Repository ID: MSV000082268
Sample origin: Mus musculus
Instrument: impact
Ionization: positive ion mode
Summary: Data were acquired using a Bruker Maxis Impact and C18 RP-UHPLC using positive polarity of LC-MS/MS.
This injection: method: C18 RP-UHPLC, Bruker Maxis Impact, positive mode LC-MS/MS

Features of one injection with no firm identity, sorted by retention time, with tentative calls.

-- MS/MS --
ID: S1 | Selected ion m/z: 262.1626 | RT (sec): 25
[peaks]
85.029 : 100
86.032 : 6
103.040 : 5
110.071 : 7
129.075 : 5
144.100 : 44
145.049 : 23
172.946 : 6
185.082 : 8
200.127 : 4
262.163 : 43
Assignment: Low-mass fragments fit 110.071 C5H8N3+.

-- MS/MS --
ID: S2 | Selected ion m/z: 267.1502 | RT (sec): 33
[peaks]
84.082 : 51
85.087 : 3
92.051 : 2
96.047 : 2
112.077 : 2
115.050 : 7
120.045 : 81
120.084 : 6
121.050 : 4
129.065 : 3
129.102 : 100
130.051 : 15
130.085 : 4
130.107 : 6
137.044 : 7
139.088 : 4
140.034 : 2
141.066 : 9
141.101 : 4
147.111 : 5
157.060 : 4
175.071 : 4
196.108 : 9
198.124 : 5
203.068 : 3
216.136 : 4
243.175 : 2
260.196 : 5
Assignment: Low-mass fragments fit 129.102 C6H13N2O+.

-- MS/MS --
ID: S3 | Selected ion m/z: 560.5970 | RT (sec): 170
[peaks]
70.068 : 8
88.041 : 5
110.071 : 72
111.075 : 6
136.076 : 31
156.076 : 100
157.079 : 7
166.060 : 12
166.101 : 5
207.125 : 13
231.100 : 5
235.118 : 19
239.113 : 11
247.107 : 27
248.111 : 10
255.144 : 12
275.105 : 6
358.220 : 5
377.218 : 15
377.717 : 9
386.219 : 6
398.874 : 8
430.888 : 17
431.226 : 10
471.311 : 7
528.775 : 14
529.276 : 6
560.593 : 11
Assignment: Low-mass fragments fit 156.076 C6H10N3O2+, 136.076 C8H10NO+, 110.071 C5H8N3+. Possible markers: 136.076 (tyrosine immonium), 110.071 (histidine immonium).
